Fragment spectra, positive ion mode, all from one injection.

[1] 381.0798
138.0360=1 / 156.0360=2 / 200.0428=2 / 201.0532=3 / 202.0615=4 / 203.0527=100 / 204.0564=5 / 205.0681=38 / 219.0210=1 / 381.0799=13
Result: Best ion formula, uncertain: C15H18NaO10+. A better scan would help confirm this. It comes off at 14 s.
Peak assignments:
  203.0527 C6H12NaO6+
  381.0799 precursor

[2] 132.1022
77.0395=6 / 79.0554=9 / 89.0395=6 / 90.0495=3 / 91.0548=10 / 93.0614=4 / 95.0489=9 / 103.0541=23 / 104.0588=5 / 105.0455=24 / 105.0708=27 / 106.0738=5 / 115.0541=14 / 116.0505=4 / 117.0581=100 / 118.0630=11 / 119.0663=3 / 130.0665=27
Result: Composition C6H14NO2+; not identified further. Some main peaks are unassigned, so the spectrum may be mixed. It comes off at 25 s.

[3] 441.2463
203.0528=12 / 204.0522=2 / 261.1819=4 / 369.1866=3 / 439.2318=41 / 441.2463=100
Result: Ion C21H38NaO8+, likely [M+Na]+ of C21H38O8; structure open. It comes off at 264 s.

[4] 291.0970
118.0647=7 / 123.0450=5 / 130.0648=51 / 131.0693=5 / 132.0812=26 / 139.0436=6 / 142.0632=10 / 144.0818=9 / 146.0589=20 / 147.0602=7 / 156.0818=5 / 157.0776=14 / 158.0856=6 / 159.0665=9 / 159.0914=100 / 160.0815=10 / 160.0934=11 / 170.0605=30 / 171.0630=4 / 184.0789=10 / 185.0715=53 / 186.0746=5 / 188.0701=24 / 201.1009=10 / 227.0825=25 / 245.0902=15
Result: [M+H]+ of C14H14N2O5; best candidate, uncertain: Malonyltryptophan, O=C(O)CC(=O)NC(Cc1c[nH]c2ccccc12)C(=O)O. Likely class: Carboxylic acids and derivatives. It comes off at 215 s.
Peak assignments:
  118.0647 C8H8N+
  123.0450 C7H7O2+
  130.0648 C9H8N+
  132.0812 C9H10N+
  144.0818 C10H10N+
  156.0818 C11H10N+
  159.0665 C7H11O4+
  159.0914 C10H11N2+
  170.0605 C11H8NO+
  185.0715 C11H9N2O+
  227.0825 C13H11N2O2+
Chance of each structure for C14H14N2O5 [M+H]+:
  Malonyltryptophan, O=C(O)CC(=O)NC(Cc1c[nH]c2ccccc12)C(=O)O: 66%
  not listed: 34%

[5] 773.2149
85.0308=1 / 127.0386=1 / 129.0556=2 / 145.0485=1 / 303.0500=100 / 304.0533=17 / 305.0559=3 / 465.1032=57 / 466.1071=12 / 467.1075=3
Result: Tentatively CC1OC(OCC2OC(Oc3cc(O)c4c(=O)c(OC5OC(CO)C(O)C(O)C5O)c(-c5ccc(O)c(O)c5)oc4c3)C(O)C(O)C2O)C(O)C(O)C1O or a related isomer (C33H40O21, [M+H]+). Likely class: Flavonoids. It comes off at 210 s.
Peak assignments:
  303.0500 C15H11O7+
  465.1032 C21H21O12+

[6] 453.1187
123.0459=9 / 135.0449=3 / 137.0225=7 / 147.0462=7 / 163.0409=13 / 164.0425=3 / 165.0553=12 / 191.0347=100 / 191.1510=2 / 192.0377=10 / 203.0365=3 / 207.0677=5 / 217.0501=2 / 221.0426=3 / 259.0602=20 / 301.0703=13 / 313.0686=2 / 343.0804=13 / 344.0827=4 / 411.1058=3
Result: Ion C24H21O9+, likely [M+H]+ of C24H20O9; structure open. Likely class: Flavonoids. A better scan would help confirm this. It comes off at 257 s.
Peak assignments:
  165.0553 C9H9O3+
  191.0347 C10H7O4+
  259.0602 C14H11O5+
Chance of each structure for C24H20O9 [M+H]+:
  O=C(C=Cc1ccc(O)c(O)c1)OC1Cc2c(O)cc(O)cc2OC1c1ccc(O)c(O)c1: 46%
  Cinchonain-Ib, O=C1CC(c2ccc(O)c(O)c2)c2c(cc(O)c3c2OC(c2ccc(O)c(O)c2)C(O)C3)O1: 3%
  not listed: 51%

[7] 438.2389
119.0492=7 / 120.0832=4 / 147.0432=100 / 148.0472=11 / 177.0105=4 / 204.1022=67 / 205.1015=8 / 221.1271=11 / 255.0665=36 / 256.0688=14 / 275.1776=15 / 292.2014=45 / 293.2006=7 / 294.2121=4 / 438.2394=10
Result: Likely Dicoumaroyl Spermidine, O=C(C=Cc1ccc(O)cc1)NCCCCNCCCNC(=O)C=Cc1ccc(O)cc1 (C25H31N3O4, [M+H]+). It comes off at 229 s.
Peak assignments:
  119.0492 C8H7O+ from *C=Cc1ccc(O)cc1
  147.0432 C7H5N3O+•
  204.1022 C12H14NO2+ from *CCCNC(=O)C=Cc1ccc(O)cc1
  205.1015 C16H13+
  255.0665 C15H11O4+
  438.2394 precursor
Chance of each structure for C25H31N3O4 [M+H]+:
  Dicoumaroyl Spermidine, O=C(C=Cc1ccc(O)cc1)NCCCCNCCCNC(=O)C=Cc1ccc(O)cc1: 76%
  O=C1CC(c2ccc(O)cc2)NCCCN(C(=O)C=Cc2ccc(O)cc2)CCCCN1: 7%
  not listed: 17%

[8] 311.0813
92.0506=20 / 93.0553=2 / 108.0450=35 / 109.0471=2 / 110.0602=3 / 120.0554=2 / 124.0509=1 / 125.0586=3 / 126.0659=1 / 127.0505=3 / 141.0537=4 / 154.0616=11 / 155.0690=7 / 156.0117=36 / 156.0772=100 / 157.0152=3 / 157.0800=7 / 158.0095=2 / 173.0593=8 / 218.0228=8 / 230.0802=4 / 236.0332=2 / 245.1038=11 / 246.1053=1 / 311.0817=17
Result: Likely Sulfadimethoxine, COc1cc(NS(=O)(=O)c2ccc(N)cc2)nc(OC)n1 (C12H14N4O4S, [M+H]+). Likely class: Benzene and substituted derivatives. It comes off at 262 s.
Peak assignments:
  92.0506 C6H6N+ from *c1ccc(N)cc1
  108.0450 C6H6NO+
  154.0616 C6H8N3O2+ from *Nc1cc(OC)nc(OC)n1
  156.0117 C6H6NO2S+ from *S(=O)(=O)c1ccc(N)cc1
  156.0772 C6H10N3O2+ from *Nc1cc(OC)nc(OC)n1
  218.0228 C6H8N3O4S+ from *S(=O)(=O)Nc1cc(OC)nc(OC)n1
  245.1038 C12H13N4O2+
  311.0817 precursor
Chance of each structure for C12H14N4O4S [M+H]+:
  Sulfadimethoxine, COc1cc(NS(=O)(=O)c2ccc(N)cc2)nc(OC)n1: 79%
  sulphamoprine, COc1cc(OC)nc(NS(=O)(=O)c2ccc(N)cc2)n1: 9%
  Sulfadoxine, COc1ncnc(NS(=O)(=O)c2ccc(N)cc2)c1OC: 5%
  not listed: 7%

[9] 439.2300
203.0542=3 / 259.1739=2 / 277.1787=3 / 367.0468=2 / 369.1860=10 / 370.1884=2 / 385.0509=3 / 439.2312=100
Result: Best ion formula, uncertain: C21H36NaO8+. A better scan would help confirm this. It comes off at 261 s.

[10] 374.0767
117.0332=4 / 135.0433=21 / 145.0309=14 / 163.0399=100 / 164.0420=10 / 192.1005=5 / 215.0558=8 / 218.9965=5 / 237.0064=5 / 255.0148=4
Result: Not annotated. It comes off at 52 s.

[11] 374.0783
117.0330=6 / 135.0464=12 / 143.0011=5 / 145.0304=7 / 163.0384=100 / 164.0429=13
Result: Tentative formulas, best first: C15H17N3NaO5S+ 0.18. It comes off at 129 s.

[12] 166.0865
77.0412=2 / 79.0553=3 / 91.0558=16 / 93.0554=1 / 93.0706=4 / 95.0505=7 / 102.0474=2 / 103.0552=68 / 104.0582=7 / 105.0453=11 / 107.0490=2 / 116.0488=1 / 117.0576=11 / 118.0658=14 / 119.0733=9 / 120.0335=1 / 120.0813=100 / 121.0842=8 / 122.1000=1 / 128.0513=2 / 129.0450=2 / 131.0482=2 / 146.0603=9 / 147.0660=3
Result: [M+H]+ of C9H11NO2; best candidate, uncertain: Phenylalanine, NC(Cc1ccccc1)C(=O)O. It comes off at 29 s.
Peak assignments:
  93.0706 C7H9+
  103.0552 C8H7+
  117.0576 C8H7N+•
  118.0658 C8H8N+
  120.0813 C8H10N+
Chance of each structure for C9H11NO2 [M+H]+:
  Phenylalanine, NC(Cc1ccccc1)C(=O)O: 65%
  not listed: 35%

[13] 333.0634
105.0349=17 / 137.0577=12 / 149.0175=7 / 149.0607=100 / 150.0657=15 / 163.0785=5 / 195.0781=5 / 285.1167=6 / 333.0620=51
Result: Likely Sulfadimethoxine, COc1cc(NS(=O)(=O)c2ccc(N)cc2)nc(OC)n1 (C12H14N4O4S, [M+Na]+). This ion alone may not settle the call. It comes off at 261 s.
Peak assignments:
  137.0577 C6H10NaO2+
  149.0175 C7H5N2S+
  149.0607 C9H9O2+
  333.0620 precursor

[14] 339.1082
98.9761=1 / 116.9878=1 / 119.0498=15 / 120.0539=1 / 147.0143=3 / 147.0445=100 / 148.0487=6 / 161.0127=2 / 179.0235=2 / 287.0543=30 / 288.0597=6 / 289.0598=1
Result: Composition C16H19O8+; not identified further. A better scan would help confirm this. It comes off at 189 s.
Peak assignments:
  119.0498 C8H7O+
  147.0445 C9H7O2+

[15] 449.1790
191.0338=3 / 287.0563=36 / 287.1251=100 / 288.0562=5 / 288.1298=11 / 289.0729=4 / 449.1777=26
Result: Ion C21H30NaO9+, likely [M+Na]+ of C21H30O9; structure open. It comes off at 230 s.

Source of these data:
Source given for the study: food metagenome
MS platform: maXis
Food category: food_source_plant
Material: Cherries_sweet_cooked_or_canned_NS_as_to_sweetened_or_unsweetened_sweetened_NS_as_to_type_of_sweetener
Method: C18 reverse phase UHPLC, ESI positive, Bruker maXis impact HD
Extract: ethanol-water (19:1)
Setting: solid material, frozen
Study: GFOP - Food - Beverage - Data set 1
